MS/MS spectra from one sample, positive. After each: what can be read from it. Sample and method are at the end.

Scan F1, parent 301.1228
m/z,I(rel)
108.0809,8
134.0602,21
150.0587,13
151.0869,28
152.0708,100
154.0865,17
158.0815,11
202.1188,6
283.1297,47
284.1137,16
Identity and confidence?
[M+H]+ of C13H20N2O4S; best candidate, uncertain: CSCCC(NCc1c(CO)cnc(C)c1O)C(=O)O. It comes off at 0.7 min.
Peak formulas, by exact mass: 158.0815 C7H12NO3+; 154.0865 C8H12NO2+; 152.0708 C8H10NO2+; 151.0869 C8H11N2O+; 150.0587 C5H12NO2S+; 134.0602 C8H8NO+; 108.0809 C7H10N+
Structure candidates for C13H20N2O4S [M+H]+, most likely first: CSCCC(NCc1c(CO)cnc(C)c1O)C(=O)O, p=65%; none of these, p=35%

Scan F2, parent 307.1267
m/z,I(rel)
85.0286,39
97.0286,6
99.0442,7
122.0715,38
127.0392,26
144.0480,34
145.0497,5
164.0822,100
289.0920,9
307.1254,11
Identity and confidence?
Ion formula C13H20N2NaO5+; adduct and structure open. Another ion of the same compound would help confirm this. It comes off at 0.7 min.

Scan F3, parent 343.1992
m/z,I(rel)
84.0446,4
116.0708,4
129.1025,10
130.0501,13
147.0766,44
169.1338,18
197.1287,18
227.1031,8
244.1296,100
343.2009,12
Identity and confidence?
[M+H]+ of C15H26N4O5; a weak lead is Val-Pro-Gln, CC(C)C(N)C(=O)N1CCCC1C(=O)NC(CCC(N)=O)C(=O)O or something close to it. It comes off at 0.8 min.
Peak formulas, by exact mass: 343.2009 C15H27N4O5+ (precursor); 244.1296 C10H18N3O4+ loss of C5H9NO; 227.1031 C10H15N2O4+; 197.1287 C10H17N2O2+; 169.1338 C9H17N2O+; 147.0766 C5H11N2O3+; 130.0501 C5H8NO3+; 129.1025 C6H13N2O+; 84.0446 C4H6NO+
Structure candidates for C15H26N4O5 [M+H]+, most likely first: Val-Pro-Gln, CC(C)C(N)C(=O)N1CCCC1C(=O)NC(CCC(N)=O)C(=O)O, p=55%; none of these, p=45%

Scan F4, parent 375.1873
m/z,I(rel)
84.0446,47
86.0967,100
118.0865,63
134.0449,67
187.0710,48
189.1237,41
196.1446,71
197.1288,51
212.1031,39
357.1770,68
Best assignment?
[M+H]+ of C15H26N4O7; a weak lead is Asp-Leu-Gln, CC(C)CC(NC(=O)C(N)CC(=O)O)C(=O)NC(CCC(N)=O)C(=O)O or something close to it. It comes off at 0.8 min.
Peak formulas, by exact mass: 357.1770 C15H25N4O6+ loss of H2O; 212.1031 C9H14N3O3+; 197.1288 C10H17N2O2+; 196.1446 C10H18N3O+; 189.1237 C8H17N2O3+; 187.0710 C7H11N2O4+; 134.0449 C4H8NO4+; 118.0865 C5H12NO2+; 86.0967 C5H12N+; 84.0446 C4H6NO+

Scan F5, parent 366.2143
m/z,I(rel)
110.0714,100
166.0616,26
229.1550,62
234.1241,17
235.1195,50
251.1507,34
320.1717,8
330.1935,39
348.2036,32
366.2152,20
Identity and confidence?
C17H28N5O4+; most likely C17H27N5O4 as [M+H]+. No structure assigned. It comes off at 0.9 min.
Peak formulas, by exact mass: 366.2152 C17H28N5O4+ (precursor); 348.2036 C17H26N5O3+ loss of H2O; 330.1935 C17H24N5O2+ loss of 2 H2O; 320.1717 C15H22N5O3+ loss of C2H6O; 251.1507 C12H19N4O2+; 235.1195 C11H15N4O2+; 234.1241 C12H16N3O2+; 229.1550 C11H21N2O3+; 166.0616 C7H8N3O2+; 110.0714 C5H8N3+

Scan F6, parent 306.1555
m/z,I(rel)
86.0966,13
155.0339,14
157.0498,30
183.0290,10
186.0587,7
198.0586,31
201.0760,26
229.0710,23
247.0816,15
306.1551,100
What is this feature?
Tentative composition C13H24NO7+. This scan alone may not settle the call. It comes off at 0.9 min.
Peak formulas, by exact mass: 306.1551 C13H24NO7+ (precursor); 247.0816 C10H15O7+ loss of C3H9N; 229.0710 C10H13O6+ loss of C3H11NO; 201.0760 C9H13O5+; 157.0498 C7H9O4+; 155.0339 C7H7O4+; 86.0966 C5H12N+

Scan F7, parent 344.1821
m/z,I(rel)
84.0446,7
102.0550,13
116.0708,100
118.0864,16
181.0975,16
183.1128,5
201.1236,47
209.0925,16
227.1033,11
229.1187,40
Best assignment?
[M+H]+ of C15H25N3O6; probably Glu-Val-Pro, CC(C)C(NC(=O)C(N)CCC(=O)O)C(=O)N1CCCC1C(=O)O or a near isomer. Likely class: Carboxylic acids and derivatives. It comes off at 0.9 min.
Peak formulas, by exact mass: 229.1187 C10H17N2O4+; 227.1033 C10H15N2O4+; 209.0925 C10H13N2O3+; 201.1236 C9H17N2O3+; 183.1128 C9H15N2O2+; 181.0975 C9H13N2O2+; 118.0864 C5H12NO2+; 116.0708 C5H10NO2+; 102.0550 C4H8NO2+; 84.0446 C4H6NO+
Structure candidates for C15H25N3O6 [M+H]+, most likely first: Glu-Val-Pro, CC(C)C(NC(=O)C(N)CCC(=O)O)C(=O)N1CCCC1C(=O)O, p=72%; none of these, p=28%

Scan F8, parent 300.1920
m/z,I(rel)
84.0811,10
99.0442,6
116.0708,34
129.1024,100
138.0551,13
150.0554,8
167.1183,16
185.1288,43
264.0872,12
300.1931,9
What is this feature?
C14H26N3O4+; most likely C14H25N3O4 as [M+H]+. No structure assigned. It comes off at 0.9 min.
Peak formulas, by exact mass: 300.1931 C14H26N3O4+ (precursor); 185.1288 C9H17N2O2+; 167.1183 C9H15N2O+; 150.0554 C8H8NO2+; 138.0551 C7H8NO2+; 129.1024 C6H13N2O+; 116.0708 C5H10NO2+; 99.0442 C5H7O2+; 84.0811 C5H10N+

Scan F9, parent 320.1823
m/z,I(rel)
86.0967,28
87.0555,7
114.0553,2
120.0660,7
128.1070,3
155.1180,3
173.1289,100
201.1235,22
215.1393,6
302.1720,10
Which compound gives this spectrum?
C13H26N3O6+; most likely C13H25N3O6 as [M+H]+. No structure assigned. Likely class: Polypeptides. It comes off at 1.0 min.
Peak formulas, by exact mass: 302.1720 C13H24N3O5+ loss of H2O; 215.1393 C10H19N2O3+; 201.1235 C9H17N2O3+; 173.1289 C8H17N2O2+; 120.0660 C4H10NO3+; 87.0555 C3H7N2O+; 86.0967 C5H12N+
Structure candidates for C13H25N3O6 [M+H]+, most likely first: Ser-Ile-Thr, CCC(C)C(NC(=O)C(N)CO)C(=O)NC(C(=O)O)C(C)O, p=30%; Ser-Leu-Thr, CC(C)CC(NC(=O)C(N)CO)C(=O)NC(C(=O)O)C(C)O, p=7%; none of these, p=63%

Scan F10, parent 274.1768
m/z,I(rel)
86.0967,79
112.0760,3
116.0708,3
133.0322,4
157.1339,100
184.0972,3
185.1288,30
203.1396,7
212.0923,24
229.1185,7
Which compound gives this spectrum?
C12H24N3O4+; most likely C12H23N3O4 as [M+H]+. No structure assigned. Likely class: Polypeptides. It comes off at 1.0 min.
Peak formulas, by exact mass: 229.1185 C10H17N2O4+ loss of C2H7N; 203.1396 C9H19N2O3+ loss of C3H5NO; 185.1288 C9H17N2O2+ loss of C3H7NO2; 157.1339 C8H17N2O+; 86.0967 C5H12N+
Structure candidates for C12H23N3O4 [M+H]+, most likely first: Ile-Ala-Ala, CCC(C)C(N)C(=O)NC(C)C(=O)NC(C)C(=O)O, p=13%; Leu-Ala-Ala, CC(C)CC(N)C(=O)NC(C)C(=O)NC(C)C(=O)O, p=7%; Ala-Ile-Ala, CCC(C)C(NC(=O)C(C)N)C(=O)NC(C)C(=O)O, p=5%; Ala-Leu-Ala, CC(C)CC(NC(=O)C(C)N)C(=O)NC(C)C(=O)O, p=3%; none of these, p=72%

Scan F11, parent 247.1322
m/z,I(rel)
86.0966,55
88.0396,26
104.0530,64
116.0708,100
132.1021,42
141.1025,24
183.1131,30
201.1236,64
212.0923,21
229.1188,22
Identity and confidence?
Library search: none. No formula scored well. Fragments with one fitting formula: 141.1025 C7H13N2O+, 86.0966 C5H12N+. It comes off at 1.1 min.

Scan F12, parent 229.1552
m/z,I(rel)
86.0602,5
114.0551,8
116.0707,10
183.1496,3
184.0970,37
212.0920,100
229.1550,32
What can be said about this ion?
C11H21N2O3+; most likely C11H20N2O3 as [M+H]+. No structure assigned. Much of the strong signal is not assigned to this ion. It comes off at 1.1 min.

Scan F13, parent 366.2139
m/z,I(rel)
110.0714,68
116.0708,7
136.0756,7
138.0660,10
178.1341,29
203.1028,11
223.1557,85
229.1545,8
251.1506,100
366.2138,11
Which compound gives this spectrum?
C17H28N5O4+; most likely C17H27N5O4 as [M+H]+. No structure assigned. Likely class: Carboxylic acids and derivatives. It comes off at 1.2 min.
Peak formulas, by exact mass: 366.2138 C17H28N5O4+ (precursor); 251.1506 C12H19N4O2+; 229.1545 C11H21N2O3+; 223.1557 C11H19N4O+; 203.1028 C8H15N2O4+; 178.1341 C10H16N3+; 138.0660 C6H8N3O+; 136.0756 C8H10NO+; 116.0708 C5H10NO2+; 110.0714 C5H8N3+
Structure candidates for C17H27N5O4 [M+H]+, most likely first: CCC(C)C(NC(=O)C(N)Cc1cnc[nH]1)C(=O)N1CCCC1C(=O)O, p=17%; CC(C)CC(NC(=O)C(N)Cc1cnc[nH]1)C(=O)N1CCCC1C(=O)O, p=16%; none of these, p=67%

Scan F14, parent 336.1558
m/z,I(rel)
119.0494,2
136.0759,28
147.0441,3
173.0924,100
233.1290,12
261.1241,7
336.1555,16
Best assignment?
[M+H]+ of C16H21N3O5; probably Tyr-Pro-Gly, NC(Cc1ccc(O)cc1)C(=O)N1CCCC1C(=O)NCC(=O)O or a near isomer. Likely class: Carboxylic acids and derivatives. It comes off at 1.2 min.
Peak formulas, by exact mass: 336.1555 C16H22N3O5+ (precursor); 261.1241 C14H17N2O3+ loss of C2H5NO2; 233.1290 C13H17N2O2+; 173.0924 C7H13N2O3+; 136.0759 C8H10NO+
Structure candidates for C16H21N3O5 [M+H]+, most likely first: Tyr-Pro-Gly, NC(Cc1ccc(O)cc1)C(=O)N1CCCC1C(=O)NCC(=O)O, p=77%; none of these, p=23%

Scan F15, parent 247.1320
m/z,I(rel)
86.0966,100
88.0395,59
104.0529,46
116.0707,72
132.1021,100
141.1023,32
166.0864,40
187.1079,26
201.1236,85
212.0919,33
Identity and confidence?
[M+H]+ of C10H18N2O5; a weak lead is aspartylleucine, CC(C)CC(NC(=O)C(N)CC(=O)O)C(=O)O or something close to it. Likely class: Carboxylic acids and derivatives. It comes off at 1.2 min.
Peak formulas, by exact mass: 212.0919 C10H14NO4+ loss of H2O + NH3; 201.1236 C9H17N2O3+ loss of CH2O2; 187.1079 C8H15N2O3+ loss of C2H4O2; 166.0864 C9H12NO2+ loss of CH7NO3; 141.1023 C7H13N2O+; 132.1021 C6H14NO2+; 116.0707 C5H10NO2+; 88.0395 C3H6NO2+; 86.0966 C5H12N+

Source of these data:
Sample origin: Mus musculus
Acquired on: Q Exactive
Study design: Fecal metabolomics of mice in four groups combining bile salt hydrolase status (BSH+ or BSH-) with air or intermittent hypoxia exposure. The study asks how hypoxia and bile salt hydrolase activity change the fecal bile acid and metabolite profile.
Material: feces
Dataset: IHCair BSH mouse fecal QE
MassIVE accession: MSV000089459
